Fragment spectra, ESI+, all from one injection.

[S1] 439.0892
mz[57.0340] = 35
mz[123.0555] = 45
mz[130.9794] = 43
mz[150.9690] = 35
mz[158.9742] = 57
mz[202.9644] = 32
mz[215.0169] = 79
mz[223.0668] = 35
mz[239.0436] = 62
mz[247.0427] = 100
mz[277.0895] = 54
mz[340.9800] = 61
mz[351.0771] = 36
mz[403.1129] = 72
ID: Losses from the precursor: HCl to 403.1129. Fragments with one fitting formula: 57.0340 C3H5O+. Formula: undetermined. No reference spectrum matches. RT 0.3 min.

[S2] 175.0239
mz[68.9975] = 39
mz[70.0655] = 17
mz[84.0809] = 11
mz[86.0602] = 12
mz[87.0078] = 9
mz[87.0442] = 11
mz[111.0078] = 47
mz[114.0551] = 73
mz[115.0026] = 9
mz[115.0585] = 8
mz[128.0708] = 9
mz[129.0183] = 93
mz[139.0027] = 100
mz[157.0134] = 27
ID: Losses from the precursor: H2O to 157.0134, 2 H2O to 139.0027, CH2O2 to 129.0183, CH2O2 + H2O to 111.0078. Fragments with one fitting formula: 115.0026 C4H3O4+, 111.0078 C5H3O3+, 87.0442 C4H7O2+, 87.0078 C3H3O3+. Formula: undetermined. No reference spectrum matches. RT 0.4 min.

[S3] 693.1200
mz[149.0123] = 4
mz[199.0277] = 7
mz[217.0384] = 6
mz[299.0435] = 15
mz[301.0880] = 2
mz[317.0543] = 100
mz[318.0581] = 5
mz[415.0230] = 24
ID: Ranked ion formulas (unconfirmed): C28H31NaO17P+ 0.18. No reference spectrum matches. RT 0.5 min.

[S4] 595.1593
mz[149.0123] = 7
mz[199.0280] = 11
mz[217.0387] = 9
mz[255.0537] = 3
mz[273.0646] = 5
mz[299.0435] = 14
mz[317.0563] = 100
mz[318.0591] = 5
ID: Ion formula probably C22H36KO16+. This ion alone may not settle the call. RT 0.5 min.
Fragment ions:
- 317.0563: C18H14KO3+

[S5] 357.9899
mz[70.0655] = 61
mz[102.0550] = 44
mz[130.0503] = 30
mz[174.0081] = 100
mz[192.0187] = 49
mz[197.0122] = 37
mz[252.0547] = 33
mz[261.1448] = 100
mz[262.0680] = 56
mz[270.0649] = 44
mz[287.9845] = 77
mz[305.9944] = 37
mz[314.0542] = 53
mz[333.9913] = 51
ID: Likely metal adduct ion. RT 0.6 min.

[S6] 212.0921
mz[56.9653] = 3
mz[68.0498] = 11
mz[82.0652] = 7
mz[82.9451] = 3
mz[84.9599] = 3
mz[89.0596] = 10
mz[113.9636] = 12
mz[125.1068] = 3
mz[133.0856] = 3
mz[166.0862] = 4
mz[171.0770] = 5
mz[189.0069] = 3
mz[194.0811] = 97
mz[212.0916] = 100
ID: C10H14NO4+; most likely C10H13NO4 as [M+H]+. No structure assigned. RT 0.7 min.
Fragment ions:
- 212.0916: precursor
- 194.0811: C10H12NO3+ (H2O lost)
- 166.0862: C9H12NO2+ (CH2O2 lost)
- 89.0596: C4H9O2+
- 82.0652: C5H8N+
- 68.0498: C4H6N+

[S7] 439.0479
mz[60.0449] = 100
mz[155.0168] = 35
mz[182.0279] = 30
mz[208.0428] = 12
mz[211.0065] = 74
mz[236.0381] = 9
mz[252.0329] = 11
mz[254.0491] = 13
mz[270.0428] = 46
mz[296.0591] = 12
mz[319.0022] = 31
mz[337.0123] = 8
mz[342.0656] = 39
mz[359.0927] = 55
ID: Losses from the precursor: SO3 to 359.0927. Fragments with one fitting formula: 60.0449 C2H6NO+. Ranked ion formulas (unconfirmed): C14H19N2O10S2+ 0.34. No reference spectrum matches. RT 0.7 min.

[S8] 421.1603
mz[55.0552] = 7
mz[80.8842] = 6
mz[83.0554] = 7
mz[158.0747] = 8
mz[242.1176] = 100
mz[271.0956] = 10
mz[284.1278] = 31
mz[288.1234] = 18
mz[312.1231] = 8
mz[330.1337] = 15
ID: Fragments with one fitting formula: 55.0552 C4H7+. Ranked ion formulas (unconfirmed): C20H25N2O8+ 0.29. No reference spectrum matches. RT 1.0 min.

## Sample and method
Source given for the study: environmental samples
MS platform: Q Exactive
Study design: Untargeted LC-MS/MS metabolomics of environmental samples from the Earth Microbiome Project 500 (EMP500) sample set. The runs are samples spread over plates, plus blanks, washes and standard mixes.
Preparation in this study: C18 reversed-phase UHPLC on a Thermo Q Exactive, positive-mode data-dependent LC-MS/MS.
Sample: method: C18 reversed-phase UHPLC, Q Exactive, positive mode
Title: EMP 500 Metabolomics
Keywords: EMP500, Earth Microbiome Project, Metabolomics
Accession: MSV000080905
